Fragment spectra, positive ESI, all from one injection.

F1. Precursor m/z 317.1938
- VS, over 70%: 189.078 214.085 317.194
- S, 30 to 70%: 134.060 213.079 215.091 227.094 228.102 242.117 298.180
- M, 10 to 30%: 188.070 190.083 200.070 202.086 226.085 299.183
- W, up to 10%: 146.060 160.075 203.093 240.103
C19H26NO3+; most likely C19H25NO3 as [M+H]+. No structure assigned. The selected precursor is its M+1 isotope peak. Confidence 0.88. tR 12.0 min.

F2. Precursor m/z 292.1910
- VS, over 70%: 120.044 [C7H6NO+]
- M, 10 to 30%: 92.049 [C6H6N+] 138.055 [C7H8NO2+]
- W, up to 10%: 121.047 153.127 155.142
C17H26NO3+; most likely C17H25NO3 as [M+H]+. No structure assigned. Confidence 0.87. tR 12.2 min.
Candidates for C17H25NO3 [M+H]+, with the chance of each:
  2-(decanoylamino)benzoic acid, CCCCCCCCCC(=O)Nc1ccccc1C(=O)O (0.43)
  other (0.57)

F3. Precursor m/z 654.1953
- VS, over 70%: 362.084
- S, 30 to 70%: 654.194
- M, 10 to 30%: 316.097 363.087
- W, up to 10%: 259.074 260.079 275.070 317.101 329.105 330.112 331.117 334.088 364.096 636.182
Ranked ion formulas (unconfirmed): C34H33NNaO11+ (score 0.10, explains 96%). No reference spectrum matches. tR 12.5 min.

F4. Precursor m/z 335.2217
- VS, over 70%: 167.034 [C8H7O4+] 335.221 [C20H31O4+ precursor]
- S, 30 to 70%: 185.045
- W, up to 10%: 81.070 83.086 95.086 [C7H11+] 111.007 113.060 [C6H9O2+] 125.060 [C7H9O2+] 139.039 141.054 [C7H9O3+] 168.037 181.086 [C10H13O3+] 197.080 279.195 [C17H27O3+ (loss of C3H4O)] 307.226 [C19H31O3+ (loss of CO)] 317.211 [C20H29O3+ (loss of H2O)] 333.206
Tentative composition C20H31O4+. Confidence 0.65. tR 13.6 min.

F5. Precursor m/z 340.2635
- VS, over 70%: 340.263 [C23H34NO+ precursor]
- S, 30 to 70%: 173.083 [C11H11NO+•]
- M, 10 to 30%: 233.227 [C17H29+] 251.237 [C17H31O+ (loss of C6H3N)] 325.274
- W, up to 10%: 69.070 [C5H9+] 81.070 [C6H9+] 83.085 [C6H11+] 93.070 [C7H9+] 95.086 [C7H11+] 107.085 [C8H11+] 109.101 [C8H13+] 121.101 [C9H13+] 123.117 [C9H15+] 135.117 [C10H15+] 149.132 [C11H17+] 174.087 184.075 [C12H10NO+] 186.091 [C12H12NO+]
Tentatively 1-methyl-2-[(Z)-tridec-3-enyl]quinolin-4-one, CCCCCCCCCC=CCCc1cc(=O)c2ccccc2n1C or a related isomer (C23H33NO, [M+H]+). Confidence 0.53. tR 13.7 min.

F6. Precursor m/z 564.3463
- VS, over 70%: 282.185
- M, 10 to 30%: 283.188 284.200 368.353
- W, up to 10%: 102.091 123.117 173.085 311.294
Fragments with one fitting formula: 123.117 C9H15+, 102.091 C5H12NO+. No confident formula. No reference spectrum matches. tR 14.8 min.

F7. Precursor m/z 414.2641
- VS, over 70%: 232.097 [C13H14NO3+]
- S, 30 to 70%: 186.092 [C12H12NO+]
- M, 10 to 30%: 146.061 [C9H8NO+] 162.092 [C10H12NO+] 233.100
- W, up to 10%: 111.045 [C6H7O2+] 120.045 130.066 144.082 148.076 [C9H10NO+] 158.096 [C11H12N+] 162.056 167.143 176.071 [C10H10NO2+] 187.096 190.086 [C11H12NO2+] 204.102 [C12H14NO2+] 214.086 [C13H12NO2+] 414.264 [C25H36NO4+ precursor]
Tentative composition C25H36NO4+. Confidence 0.54. tR 15.3 min.

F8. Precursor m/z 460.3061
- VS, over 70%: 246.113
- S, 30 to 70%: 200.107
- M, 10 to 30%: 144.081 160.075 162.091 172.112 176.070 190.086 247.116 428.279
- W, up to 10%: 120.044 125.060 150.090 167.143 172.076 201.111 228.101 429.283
Precursor loses CH4O to 428.279. Fragments with one fitting formula: 172.112 C12H14N+, 167.143 C11H19O+. No confident formula. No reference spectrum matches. tR 15.5 min.

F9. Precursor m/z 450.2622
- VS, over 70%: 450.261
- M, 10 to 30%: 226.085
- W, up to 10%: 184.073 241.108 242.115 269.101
Ranked ion formulas (unconfirmed): C21H41NO7P+ (score 0.14, explains 84%). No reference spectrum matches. tR 16.0 min.

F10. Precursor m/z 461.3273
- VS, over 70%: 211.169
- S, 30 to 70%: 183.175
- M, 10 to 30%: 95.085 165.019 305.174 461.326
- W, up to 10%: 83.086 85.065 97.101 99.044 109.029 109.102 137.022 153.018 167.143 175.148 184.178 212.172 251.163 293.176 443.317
Ranked ion formulas (unconfirmed): C28H45O5+ (score 0.76, explains 73%). Under C28H45O5+: fragment formulas: 443.317 C28H43O4+, 305.174 C18H25O4+, 251.163 C15H23O3+, 211.169 C13H23O2+, 183.175 C12H23O+, 175.148 C13H19+, 167.143 C11H19O+, 165.019 C8H5O4+, 153.018 C7H5O4+, 137.022 C7H5O3+, 109.102 C8H13+, 109.029 C6H5O2+, 99.044 C5H7O2+, 97.101 C7H13+, 95.085 C7H11+, 85.065 C5H9O+. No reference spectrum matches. tR 16.2 min.

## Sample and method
Source: Burkholderia
Mass spectrometer: impact
Extract: ethyl acetate
Strain: Burkholderia multivorans CF-1
Time: 24 h
Medium: LB
Project: Burkholderia trimethoprim LB
Keywords: Burkholderia, Trimethoprim
